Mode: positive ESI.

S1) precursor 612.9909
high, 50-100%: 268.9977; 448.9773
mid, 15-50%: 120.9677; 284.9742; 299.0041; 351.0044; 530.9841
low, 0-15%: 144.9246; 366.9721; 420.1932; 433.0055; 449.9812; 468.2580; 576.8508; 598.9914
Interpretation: Reads as inorganic or metal-containing ion. Retention 13.9 min.

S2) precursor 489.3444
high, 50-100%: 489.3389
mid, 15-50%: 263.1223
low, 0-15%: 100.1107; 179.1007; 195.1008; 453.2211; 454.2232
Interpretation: Ion formula C24H50NaO8+; adduct and structure open. This ion alone may not settle the call. Retention 13.5 min.

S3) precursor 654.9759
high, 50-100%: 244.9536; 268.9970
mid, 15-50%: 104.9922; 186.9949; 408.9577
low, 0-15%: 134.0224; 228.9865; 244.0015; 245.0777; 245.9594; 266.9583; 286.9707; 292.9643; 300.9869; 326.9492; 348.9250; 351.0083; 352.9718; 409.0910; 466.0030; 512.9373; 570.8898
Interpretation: Reads as salt cluster ion (C14H21O14ClNa9+). A better scan would help confirm this. Retention 13.7 min.

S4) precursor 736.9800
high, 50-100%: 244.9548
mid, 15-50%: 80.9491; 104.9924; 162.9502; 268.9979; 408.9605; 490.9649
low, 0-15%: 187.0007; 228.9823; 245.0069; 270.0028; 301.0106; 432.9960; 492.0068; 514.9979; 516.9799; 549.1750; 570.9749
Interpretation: Reads as salt cluster ion (C16H24O16ClNa10+). A better scan would help confirm this. Retention 13.7 min.

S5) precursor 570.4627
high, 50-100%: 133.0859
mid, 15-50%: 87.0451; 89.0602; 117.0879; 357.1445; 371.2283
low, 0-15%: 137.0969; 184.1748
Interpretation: Ion formula probably C29H64NO9+. Retention 13.4 min.
Possible structures for C29H60O9 [M+NH4]+ (probability): CCCCCCCCCCCCCOCCOCCOCCOCCOCCOCCOCCOCCO 16%; CC(C)CCCCCCCCCCOCCOCCOCCOCCOCCOCCOCCOCCO 3%; not listed 81%
Assigned peaks: 89.0602 C4H9O2+; 133.0859 C6H13O3+; 137.0969 C9H13O+; 371.2283 C16H35O9+

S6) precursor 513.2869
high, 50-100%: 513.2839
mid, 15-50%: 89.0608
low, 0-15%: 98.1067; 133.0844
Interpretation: Ion formula probably C28H42NaO7+. This ion alone may not settle the call. Retention 13.4 min.

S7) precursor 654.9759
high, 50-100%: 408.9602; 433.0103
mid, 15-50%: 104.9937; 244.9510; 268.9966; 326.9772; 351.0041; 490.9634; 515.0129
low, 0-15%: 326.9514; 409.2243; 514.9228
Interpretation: Reads as salt cluster ion (C14H21O14ClNa9+). Retention 13.7 min.

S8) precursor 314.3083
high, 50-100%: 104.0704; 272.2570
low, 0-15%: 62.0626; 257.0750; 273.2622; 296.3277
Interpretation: Ion formula probably C19H40NO2+. Retention 13.6 min.
Assigned peaks: 104.0704 C4H10NO2+; 272.2570 C16H34NO2+

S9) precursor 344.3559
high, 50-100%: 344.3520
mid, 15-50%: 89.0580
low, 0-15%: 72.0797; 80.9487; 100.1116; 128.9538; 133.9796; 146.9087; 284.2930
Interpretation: Ion formula probably C21H46NO2+. Retention 13.5 min.

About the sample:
MS platform: 6560 Q-TOF LC/MS
Study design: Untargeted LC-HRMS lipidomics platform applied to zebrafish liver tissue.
Run type: pooled QC
Dataset: Lipidomics of zebrafish liver tissues
